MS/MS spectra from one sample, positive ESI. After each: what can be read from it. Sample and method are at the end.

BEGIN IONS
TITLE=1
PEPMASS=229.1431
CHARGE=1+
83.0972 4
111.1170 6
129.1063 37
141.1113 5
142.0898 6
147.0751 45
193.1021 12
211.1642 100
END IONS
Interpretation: Tentative composition C12H21O4+. This scan alone may not settle the call. Much of the strong signal is not assigned to this ion. Retention 5.2 min.

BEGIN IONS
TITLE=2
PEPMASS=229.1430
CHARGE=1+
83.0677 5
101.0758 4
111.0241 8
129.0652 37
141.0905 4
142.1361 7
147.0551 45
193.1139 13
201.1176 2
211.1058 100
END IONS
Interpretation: Ion formula C12H21O4+; adduct and structure open. This scan alone may not settle the call. Much of the strong signal is not assigned to this ion. Retention 5.2 min.

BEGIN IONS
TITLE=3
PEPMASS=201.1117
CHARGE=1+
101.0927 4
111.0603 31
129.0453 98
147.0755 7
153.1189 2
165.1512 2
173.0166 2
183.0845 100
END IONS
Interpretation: Tentative composition C10H17O4+. This scan alone may not settle the call. Much of the strong signal is not assigned to this ion. Retention 5.2 min.

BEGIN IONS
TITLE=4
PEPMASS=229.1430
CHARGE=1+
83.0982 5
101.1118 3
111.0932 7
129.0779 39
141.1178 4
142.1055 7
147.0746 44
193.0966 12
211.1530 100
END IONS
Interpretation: Tentative composition C12H21O4+. This scan alone may not settle the call. Much of the strong signal is not assigned to this ion. Retention 5.3 min.

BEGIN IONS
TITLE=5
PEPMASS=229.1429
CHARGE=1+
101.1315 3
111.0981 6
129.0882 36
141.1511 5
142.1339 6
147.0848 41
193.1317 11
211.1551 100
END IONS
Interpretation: Tentative composition C12H21O4+. This scan alone may not settle the call. Much of the strong signal is not assigned to this ion. Retention 5.3 min.

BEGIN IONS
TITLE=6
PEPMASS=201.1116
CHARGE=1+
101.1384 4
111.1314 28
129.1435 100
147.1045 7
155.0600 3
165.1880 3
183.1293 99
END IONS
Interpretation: Tentative composition C10H17O4+. This scan alone may not settle the call. Much of the strong signal is not assigned to this ion. Retention 5.3 min.

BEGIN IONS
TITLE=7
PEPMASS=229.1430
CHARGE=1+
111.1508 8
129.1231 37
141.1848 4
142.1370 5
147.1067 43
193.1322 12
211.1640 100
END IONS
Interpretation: Tentative composition C12H21O4+. This scan alone may not settle the call. Much of the strong signal is not assigned to this ion. Retention 5.3 min.

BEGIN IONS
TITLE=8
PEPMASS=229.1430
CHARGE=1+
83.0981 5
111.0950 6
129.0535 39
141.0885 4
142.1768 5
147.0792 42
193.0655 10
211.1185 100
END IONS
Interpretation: Tentative composition C12H21O4+. This scan alone may not settle the call. Much of the strong signal is not assigned to this ion. Retention 5.3 min.

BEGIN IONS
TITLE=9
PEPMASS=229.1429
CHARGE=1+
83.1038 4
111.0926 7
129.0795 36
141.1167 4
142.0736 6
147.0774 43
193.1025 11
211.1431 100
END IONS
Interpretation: Tentative composition C12H21O4+. This scan alone may not settle the call. Much of the strong signal is not assigned to this ion. Retention 5.3 min.

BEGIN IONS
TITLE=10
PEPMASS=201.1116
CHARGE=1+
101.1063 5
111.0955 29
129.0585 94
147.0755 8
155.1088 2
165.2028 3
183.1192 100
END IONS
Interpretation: Tentative composition C10H17O4+. This scan alone may not settle the call. Much of the strong signal is not assigned to this ion. Retention 5.3 min.

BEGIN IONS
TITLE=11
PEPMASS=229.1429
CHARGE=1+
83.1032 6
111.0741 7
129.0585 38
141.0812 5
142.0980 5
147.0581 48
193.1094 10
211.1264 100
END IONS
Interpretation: Tentative composition C12H21O4+. This scan alone may not settle the call. Much of the strong signal is not assigned to this ion. Retention 5.4 min.

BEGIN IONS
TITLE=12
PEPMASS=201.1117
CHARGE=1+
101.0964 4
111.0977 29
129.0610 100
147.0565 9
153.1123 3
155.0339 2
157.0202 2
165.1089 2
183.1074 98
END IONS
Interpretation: Tentative composition C10H17O4+. This scan alone may not settle the call. Much of the strong signal is not assigned to this ion. Retention 5.4 min.

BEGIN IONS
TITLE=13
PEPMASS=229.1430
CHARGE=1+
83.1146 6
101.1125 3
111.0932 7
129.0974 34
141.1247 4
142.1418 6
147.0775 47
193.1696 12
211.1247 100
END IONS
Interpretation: Tentative composition C12H21O4+. This scan alone may not settle the call. Much of the strong signal is not assigned to this ion. Retention 5.4 min.

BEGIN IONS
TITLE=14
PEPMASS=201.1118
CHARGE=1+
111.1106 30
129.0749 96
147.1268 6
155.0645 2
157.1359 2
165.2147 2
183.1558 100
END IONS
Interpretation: Tentative composition C10H17O4+. This scan alone may not settle the call. Much of the strong signal is not assigned to this ion. Retention 5.4 min.

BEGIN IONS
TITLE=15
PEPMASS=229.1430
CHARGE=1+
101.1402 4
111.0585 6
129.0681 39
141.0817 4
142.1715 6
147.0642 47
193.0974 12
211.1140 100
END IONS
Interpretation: Tentative composition C12H21O4+. This scan alone may not settle the call. Much of the strong signal is not assigned to this ion. Retention 5.4 min.

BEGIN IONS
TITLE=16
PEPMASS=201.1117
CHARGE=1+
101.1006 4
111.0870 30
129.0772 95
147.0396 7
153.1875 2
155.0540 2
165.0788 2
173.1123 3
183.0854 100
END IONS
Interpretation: Tentative composition C10H17O4+. This scan alone may not settle the call. Much of the strong signal is not assigned to this ion. Retention 5.4 min.

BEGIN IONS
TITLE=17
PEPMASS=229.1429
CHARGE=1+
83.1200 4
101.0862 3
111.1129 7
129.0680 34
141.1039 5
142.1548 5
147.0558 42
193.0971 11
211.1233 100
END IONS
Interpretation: Ion formula C12H21O4+; adduct and structure open. This scan alone may not settle the call. Much of the strong signal is not assigned to this ion. Retention 5.4 min.

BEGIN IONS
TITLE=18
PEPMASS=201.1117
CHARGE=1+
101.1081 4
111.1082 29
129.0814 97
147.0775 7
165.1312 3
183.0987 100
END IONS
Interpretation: Tentative composition C10H17O4+. This scan alone may not settle the call. Much of the strong signal is not assigned to this ion. Retention 5.4 min.

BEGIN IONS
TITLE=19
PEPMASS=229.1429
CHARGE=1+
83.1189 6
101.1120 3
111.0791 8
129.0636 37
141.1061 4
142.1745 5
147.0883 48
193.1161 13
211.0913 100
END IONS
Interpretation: Tentative composition C12H21O4+. This scan alone may not settle the call. Much of the strong signal is not assigned to this ion. Retention 5.4 min.

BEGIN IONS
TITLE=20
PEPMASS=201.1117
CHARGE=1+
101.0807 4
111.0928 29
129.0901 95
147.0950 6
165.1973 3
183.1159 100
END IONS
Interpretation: Tentative composition C10H17O4+. This scan alone may not settle the call. Much of the strong signal is not assigned to this ion. Retention 5.4 min.

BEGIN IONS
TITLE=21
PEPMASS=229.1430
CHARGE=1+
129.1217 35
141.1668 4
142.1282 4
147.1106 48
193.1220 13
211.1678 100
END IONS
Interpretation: Ion formula C12H21O4+; adduct and structure open. This scan alone may not settle the call. Much of the strong signal is not assigned to this ion. Retention 5.5 min.

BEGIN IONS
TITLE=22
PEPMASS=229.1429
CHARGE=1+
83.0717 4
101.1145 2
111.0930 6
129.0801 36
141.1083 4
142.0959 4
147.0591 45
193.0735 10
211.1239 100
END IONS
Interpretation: Tentative composition C12H21O4+. This scan alone may not settle the call. Much of the strong signal is not assigned to this ion. Retention 5.5 min.

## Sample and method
Organism or sample type: Homo sapiens
MS platform: LTQ Orbitrap Velos (Thermo Scientific)
Preparation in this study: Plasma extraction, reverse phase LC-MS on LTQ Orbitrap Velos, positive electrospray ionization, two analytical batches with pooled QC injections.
Material: maternal plasma
Data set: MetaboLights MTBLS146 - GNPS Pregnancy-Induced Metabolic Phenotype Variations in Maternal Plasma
